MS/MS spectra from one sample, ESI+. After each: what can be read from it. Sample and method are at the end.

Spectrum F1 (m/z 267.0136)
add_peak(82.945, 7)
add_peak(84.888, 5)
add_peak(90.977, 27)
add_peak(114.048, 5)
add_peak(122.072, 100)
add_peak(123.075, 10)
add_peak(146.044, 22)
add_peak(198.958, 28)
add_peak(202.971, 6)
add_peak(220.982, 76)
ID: Likely inorganic or metal-containing ion. A better scan would help confirm this. (p = 0.78). RT 0.6 min.

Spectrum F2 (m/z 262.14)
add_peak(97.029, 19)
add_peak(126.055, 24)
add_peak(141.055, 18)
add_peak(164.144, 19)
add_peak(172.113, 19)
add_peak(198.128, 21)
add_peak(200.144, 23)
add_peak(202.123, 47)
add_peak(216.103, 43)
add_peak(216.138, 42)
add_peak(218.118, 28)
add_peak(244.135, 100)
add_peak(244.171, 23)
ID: Small ions: 141.055 C7H9O3+, 126.055 C6H8NO2+, 97.029 C5H5O2+. No confident formula. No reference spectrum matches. RT 0.7 min.

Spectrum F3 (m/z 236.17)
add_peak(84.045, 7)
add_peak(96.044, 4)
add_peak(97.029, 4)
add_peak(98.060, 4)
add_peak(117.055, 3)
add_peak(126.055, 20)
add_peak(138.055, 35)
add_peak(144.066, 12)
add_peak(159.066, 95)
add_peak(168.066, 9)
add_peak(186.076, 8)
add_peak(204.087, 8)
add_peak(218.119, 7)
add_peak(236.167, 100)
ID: No confident formula. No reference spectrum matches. RT 0.7 min.

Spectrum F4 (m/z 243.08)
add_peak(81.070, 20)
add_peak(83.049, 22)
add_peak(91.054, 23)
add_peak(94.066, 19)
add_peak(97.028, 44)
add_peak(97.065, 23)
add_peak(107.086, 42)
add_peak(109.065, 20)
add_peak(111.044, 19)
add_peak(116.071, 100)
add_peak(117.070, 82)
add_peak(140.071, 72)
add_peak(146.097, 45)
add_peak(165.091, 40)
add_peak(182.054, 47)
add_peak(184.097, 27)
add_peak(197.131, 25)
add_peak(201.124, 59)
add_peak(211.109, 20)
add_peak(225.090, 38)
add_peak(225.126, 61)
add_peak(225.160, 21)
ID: Small ions: 146.097 C10H12N+, 140.071 C7H10NO2+, 117.070 C9H9+, 116.071 C5H10NO2+, 111.044 C6H7O2+, 109.065 C7H9O+, 107.086 C8H11+, 97.065 C6H9O+, 97.028 C5H5O2+, 94.066 C6H8N+, 91.054 C7H7+, 83.049 C5H7O+, 81.070 C6H9+. Commonly read as 91.054 (benzyl or tropylium), though other structures fit. No confident formula. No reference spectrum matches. RT 1.1 min.

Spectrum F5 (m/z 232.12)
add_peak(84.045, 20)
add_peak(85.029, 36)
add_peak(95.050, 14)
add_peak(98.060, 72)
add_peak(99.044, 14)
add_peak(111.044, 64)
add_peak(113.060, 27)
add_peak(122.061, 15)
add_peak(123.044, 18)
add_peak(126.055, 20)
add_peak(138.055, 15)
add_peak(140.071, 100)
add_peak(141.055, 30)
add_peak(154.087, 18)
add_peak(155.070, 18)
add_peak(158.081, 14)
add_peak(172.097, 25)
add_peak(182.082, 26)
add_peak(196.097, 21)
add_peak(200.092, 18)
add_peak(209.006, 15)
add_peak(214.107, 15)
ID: Small ions: 172.097 C8H14NO3+, 154.087 C8H12NO2+, 141.055 C7H9O3+, 140.071 C7H10NO2+, 126.055 C6H8NO2+, 113.060 C6H9O2+, 111.044 C6H7O2+, 99.044 C5H7O2+, 98.060 C5H8NO+, 95.050 C6H7O+, 85.029 C4H5O2+, 84.045 C4H6NO+. Commonly read as 84.045 (glutamate or glutamine fragment), though other structures fit. No confident formula. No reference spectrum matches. RT 1.0 min.

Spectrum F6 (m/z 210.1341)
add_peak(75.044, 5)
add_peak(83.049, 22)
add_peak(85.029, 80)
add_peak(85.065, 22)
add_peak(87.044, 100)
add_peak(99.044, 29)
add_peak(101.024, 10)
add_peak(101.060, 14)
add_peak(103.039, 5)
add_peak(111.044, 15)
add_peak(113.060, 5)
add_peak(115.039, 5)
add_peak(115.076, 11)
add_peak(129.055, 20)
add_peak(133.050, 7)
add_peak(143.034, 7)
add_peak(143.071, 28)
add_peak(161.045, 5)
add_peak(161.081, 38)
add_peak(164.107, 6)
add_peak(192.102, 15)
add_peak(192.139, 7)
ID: No confident formula. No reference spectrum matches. RT 1.2 min.

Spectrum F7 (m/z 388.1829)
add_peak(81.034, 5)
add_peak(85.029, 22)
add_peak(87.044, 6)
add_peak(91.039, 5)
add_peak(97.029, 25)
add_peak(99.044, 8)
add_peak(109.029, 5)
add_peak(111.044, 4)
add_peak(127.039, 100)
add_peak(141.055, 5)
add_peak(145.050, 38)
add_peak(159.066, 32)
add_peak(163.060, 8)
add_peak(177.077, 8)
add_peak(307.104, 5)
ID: Small ions: 163.060 C6H11O5+, 159.066 C7H11O4+, 145.050 C6H9O4+, 141.055 C7H9O3+, 127.039 C6H7O3+, 109.029 C6H5O2+, 99.044 C5H7O2+, 97.029 C5H5O2+, 87.044 C4H7O2+, 85.029 C4H5O2+. No confident formula. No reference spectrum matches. RT 0.9 min.

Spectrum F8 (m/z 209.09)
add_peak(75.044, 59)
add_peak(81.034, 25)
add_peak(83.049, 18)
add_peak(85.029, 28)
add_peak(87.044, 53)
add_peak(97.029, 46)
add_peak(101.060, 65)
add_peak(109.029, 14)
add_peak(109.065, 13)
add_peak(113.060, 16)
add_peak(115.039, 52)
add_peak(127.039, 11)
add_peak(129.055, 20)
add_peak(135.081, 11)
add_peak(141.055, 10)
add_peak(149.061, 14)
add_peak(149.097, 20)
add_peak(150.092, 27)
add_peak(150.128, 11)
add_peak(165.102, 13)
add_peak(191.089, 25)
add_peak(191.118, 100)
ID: Small ions: 141.055 C7H9O3+, 129.055 C6H9O3+, 127.039 C6H7O3+, 115.039 C5H7O3+, 113.060 C6H9O2+, 109.065 C7H9O+, 101.060 C5H9O2+, 97.029 C5H5O2+, 87.044 C4H7O2+, 85.029 C4H5O2+, 83.049 C5H7O+, 81.034 C5H5O+, 75.044 C3H7O2+. No confident formula. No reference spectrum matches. RT 0.6 min.

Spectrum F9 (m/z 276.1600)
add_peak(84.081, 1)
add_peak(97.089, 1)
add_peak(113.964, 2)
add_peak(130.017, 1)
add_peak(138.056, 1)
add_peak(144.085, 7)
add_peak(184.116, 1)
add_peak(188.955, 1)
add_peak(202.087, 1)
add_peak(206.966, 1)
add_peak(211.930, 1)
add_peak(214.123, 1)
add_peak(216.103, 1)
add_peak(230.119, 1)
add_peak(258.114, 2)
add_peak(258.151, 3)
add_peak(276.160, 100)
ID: Small ions: 138.056 C7H8NO2+, 84.081 C5H10N+. Commonly read as 84.081 (lysine or pipecolate immonium), though other structures fit. No confident formula. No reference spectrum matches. RT 0.7 min.

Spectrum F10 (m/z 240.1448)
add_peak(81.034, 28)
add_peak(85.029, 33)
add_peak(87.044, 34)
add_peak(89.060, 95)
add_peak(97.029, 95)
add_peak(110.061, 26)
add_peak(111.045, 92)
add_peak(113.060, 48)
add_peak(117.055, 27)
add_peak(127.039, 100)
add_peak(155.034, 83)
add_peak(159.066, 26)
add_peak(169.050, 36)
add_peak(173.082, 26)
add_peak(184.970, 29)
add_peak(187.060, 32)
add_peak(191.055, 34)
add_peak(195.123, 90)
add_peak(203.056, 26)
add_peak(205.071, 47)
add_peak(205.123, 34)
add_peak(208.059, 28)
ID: Small ions: 89.060 C4H9O2+. Commonly read as 89.060 (polyethylene glycol unit), though other structures fit. No confident formula. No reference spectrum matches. RT 0.8 min.

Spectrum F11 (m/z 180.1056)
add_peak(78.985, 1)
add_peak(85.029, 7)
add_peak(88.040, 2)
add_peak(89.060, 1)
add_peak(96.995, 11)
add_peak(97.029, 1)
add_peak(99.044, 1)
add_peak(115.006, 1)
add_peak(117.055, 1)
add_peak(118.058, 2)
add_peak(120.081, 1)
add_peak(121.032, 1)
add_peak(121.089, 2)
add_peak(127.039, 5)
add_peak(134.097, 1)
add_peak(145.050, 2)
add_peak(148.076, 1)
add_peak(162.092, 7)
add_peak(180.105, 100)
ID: Small ions: 89.060 C4H9O2+. No confident formula. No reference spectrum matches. RT 0.6 min.

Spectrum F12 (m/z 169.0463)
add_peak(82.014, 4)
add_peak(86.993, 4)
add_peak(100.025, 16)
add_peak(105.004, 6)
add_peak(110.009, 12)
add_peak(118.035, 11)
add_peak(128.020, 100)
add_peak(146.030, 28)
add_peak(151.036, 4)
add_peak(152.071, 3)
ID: Likely magnesium adduct ion: MgC5H9N2O3+. (p = 0.93). RT 0.6 min.

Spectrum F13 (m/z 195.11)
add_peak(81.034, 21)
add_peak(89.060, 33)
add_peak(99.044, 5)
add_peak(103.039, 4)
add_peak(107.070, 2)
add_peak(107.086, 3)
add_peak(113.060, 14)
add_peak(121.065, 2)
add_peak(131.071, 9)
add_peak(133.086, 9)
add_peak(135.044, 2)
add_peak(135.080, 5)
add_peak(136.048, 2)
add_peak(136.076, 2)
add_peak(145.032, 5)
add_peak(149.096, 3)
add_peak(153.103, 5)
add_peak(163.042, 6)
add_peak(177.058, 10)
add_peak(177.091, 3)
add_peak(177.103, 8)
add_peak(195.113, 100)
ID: Small ions: 153.103 C8H13N2O+, 133.086 C6H13O3+, 113.060 C6H9O2+, 99.044 C5H7O2+, 89.060 C4H9O2+. Commonly read as 133.086 (polyethylene glycol unit), 89.060 (polyethylene glycol unit), though other structures fit. No confident formula. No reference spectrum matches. RT 1.2 min.

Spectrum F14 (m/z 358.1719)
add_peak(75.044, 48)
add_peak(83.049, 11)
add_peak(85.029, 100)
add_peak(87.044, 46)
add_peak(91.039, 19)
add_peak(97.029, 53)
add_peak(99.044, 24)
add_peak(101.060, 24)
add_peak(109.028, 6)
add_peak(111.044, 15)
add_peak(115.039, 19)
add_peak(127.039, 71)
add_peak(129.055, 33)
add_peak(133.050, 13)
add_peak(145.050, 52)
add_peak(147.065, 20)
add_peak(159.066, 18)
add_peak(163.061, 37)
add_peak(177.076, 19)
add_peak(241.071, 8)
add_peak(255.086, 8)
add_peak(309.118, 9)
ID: Small ions: 163.061 C6H11O5+, 147.065 C6H11O4+, 145.050 C6H9O4+, 133.050 C5H9O4+, 129.055 C6H9O3+, 127.039 C6H7O3+, 115.039 C5H7O3+, 111.044 C6H7O2+, 109.028 C6H5O2+, 101.060 C5H9O2+, 99.044 C5H7O2+, 97.029 C5H5O2+, 91.039 C3H7O3+, 87.044 C4H7O2+, 85.029 C4H5O2+, 83.049 C5H7O+, 75.044 C3H7O2+. Commonly read as 163.061 (hexose oxonium), though other structures fit. No confident formula. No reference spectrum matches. RT 0.9 min.

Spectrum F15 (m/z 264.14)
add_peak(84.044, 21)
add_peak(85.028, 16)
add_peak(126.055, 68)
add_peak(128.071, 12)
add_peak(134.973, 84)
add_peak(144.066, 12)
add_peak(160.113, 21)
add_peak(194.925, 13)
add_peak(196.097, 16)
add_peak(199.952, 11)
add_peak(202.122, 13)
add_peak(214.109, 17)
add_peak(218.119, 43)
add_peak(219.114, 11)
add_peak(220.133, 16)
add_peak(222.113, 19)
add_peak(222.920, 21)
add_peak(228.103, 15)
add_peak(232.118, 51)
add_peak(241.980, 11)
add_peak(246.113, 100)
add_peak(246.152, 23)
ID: Small ions: 84.044 C4H6NO+. Commonly read as 84.044 (glutamate or glutamine fragment), though other structures fit. No confident formula. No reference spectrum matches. RT 0.7 min.

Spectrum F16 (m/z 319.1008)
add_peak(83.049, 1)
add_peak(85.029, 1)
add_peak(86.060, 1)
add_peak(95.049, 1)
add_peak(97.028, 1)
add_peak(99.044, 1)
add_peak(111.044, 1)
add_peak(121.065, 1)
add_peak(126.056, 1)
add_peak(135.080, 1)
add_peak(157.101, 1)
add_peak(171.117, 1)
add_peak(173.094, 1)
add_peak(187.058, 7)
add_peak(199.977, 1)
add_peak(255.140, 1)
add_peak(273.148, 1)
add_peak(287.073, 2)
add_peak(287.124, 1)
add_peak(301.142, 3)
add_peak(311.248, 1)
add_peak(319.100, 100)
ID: Small ions: 171.117 C13H15+, 126.056 C6H8NO2+, 121.065 C8H9O+, 111.044 C6H7O2+, 99.044 C5H7O2+, 97.028 C5H5O2+, 86.060 C4H8NO+, 85.029 C4H5O2+, 83.049 C5H7O+. No confident formula. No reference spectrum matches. RT 0.9 min.

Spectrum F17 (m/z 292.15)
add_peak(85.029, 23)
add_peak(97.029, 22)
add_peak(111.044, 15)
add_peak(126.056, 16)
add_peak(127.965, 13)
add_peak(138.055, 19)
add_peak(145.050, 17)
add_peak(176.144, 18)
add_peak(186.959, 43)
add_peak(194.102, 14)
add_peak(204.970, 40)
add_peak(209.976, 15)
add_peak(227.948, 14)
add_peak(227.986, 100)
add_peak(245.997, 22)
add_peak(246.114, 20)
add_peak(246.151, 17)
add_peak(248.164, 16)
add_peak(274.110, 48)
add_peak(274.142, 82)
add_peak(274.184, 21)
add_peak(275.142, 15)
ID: Small ions: 126.056 C6H8NO2+, 111.044 C6H7O2+, 97.029 C5H5O2+, 85.029 C4H5O2+. No confident formula. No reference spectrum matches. RT 0.7 min.

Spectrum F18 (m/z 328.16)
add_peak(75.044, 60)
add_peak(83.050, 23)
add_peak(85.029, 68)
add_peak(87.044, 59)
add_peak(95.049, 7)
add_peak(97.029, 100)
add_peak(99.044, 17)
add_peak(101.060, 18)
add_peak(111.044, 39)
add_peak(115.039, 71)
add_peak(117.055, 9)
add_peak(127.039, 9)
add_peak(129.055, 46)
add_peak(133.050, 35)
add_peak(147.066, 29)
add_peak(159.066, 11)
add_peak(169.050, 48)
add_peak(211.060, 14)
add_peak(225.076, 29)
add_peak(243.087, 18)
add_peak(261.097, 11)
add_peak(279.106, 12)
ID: Small ions: 169.050 C8H9O4+, 147.066 C6H11O4+, 133.050 C5H9O4+, 127.039 C6H7O3+, 117.055 C5H9O3+, 115.039 C5H7O3+, 111.044 C6H7O2+, 101.060 C5H9O2+, 99.044 C5H7O2+, 97.029 C5H5O2+, 95.049 C6H7O+, 87.044 C4H7O2+, 85.029 C4H5O2+, 83.050 C5H7O+, 75.044 C3H7O2+. No confident formula. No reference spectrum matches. RT 1.0 min.

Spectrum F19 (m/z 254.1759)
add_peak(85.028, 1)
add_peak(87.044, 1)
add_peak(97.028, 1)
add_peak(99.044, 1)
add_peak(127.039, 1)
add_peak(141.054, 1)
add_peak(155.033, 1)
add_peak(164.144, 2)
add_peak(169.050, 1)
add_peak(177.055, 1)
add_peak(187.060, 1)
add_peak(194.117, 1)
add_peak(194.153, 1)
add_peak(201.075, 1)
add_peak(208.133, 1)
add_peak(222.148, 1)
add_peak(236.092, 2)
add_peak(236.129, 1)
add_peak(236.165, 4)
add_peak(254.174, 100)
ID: Small ions: 164.144 C11H18N+, 127.039 C6H7O3+, 99.044 C5H7O2+, 97.028 C5H5O2+, 87.044 C4H7O2+, 85.028 C4H5O2+. No confident formula. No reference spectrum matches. RT 0.7 min.

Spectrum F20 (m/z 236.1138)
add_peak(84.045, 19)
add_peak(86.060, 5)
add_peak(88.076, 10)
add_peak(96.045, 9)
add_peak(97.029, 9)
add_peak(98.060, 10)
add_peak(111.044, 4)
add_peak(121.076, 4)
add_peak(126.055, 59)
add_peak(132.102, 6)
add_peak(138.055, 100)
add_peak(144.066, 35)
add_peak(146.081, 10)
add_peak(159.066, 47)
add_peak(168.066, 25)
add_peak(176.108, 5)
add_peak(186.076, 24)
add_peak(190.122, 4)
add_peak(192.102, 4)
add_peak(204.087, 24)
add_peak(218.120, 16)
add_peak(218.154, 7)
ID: Small ions: 159.066 C7H11O4+, 146.081 C6H12NO3+, 144.066 C6H10NO3+, 132.102 C6H14NO2+, 98.060 C5H8NO+, 88.076 C4H10NO+, 84.045 C4H6NO+. Commonly read as 84.045 (glutamate or glutamine fragment), though other structures fit. No confident formula. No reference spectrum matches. RT 0.7 min.

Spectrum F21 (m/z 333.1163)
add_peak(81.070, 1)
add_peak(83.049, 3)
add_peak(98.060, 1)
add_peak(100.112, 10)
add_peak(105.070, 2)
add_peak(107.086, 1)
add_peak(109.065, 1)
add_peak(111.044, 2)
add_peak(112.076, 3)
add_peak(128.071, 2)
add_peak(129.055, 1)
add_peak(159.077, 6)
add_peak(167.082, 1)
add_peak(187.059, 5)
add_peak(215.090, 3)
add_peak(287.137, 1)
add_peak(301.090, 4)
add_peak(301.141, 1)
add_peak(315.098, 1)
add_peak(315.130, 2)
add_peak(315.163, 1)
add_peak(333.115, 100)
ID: Small ions: 167.082 C8H11N2O2+, 159.077 C6H11N2O3+, 129.055 C6H9O3+, 128.071 C6H10NO2+, 112.076 C6H10NO+, 111.044 C6H7O2+, 109.065 C7H9O+, 107.086 C8H11+, 105.070 C8H9+, 100.112 C6H14N+, 98.060 C5H8NO+, 83.049 C5H7O+, 81.070 C6H9+. No confident formula. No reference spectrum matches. RT 1.2 min.

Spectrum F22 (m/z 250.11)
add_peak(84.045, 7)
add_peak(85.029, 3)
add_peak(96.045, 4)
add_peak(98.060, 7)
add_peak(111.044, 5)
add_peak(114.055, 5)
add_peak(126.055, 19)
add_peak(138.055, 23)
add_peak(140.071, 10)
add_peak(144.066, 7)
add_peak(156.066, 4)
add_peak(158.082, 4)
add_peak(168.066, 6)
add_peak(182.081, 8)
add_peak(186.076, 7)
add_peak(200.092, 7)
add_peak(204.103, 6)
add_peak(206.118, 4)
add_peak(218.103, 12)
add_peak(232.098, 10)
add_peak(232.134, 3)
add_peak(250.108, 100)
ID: Small ions: 158.082 C7H12NO3+, 144.066 C6H10NO3+, 114.055 C5H8NO2+, 98.060 C5H8NO+, 85.029 C4H5O2+, 84.045 C4H6NO+. Commonly read as 84.045 (glutamate or glutamine fragment), though other structures fit. No confident formula. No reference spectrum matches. RT 1.0 min.

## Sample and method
Source given for the study: environmental samples
MS platform: Q Exactive
Sample: extract: solid-phase extraction (PPL); setting: coral reef, Moorea; material: reef seawater dissolved organic matter (PPL extract)
Study: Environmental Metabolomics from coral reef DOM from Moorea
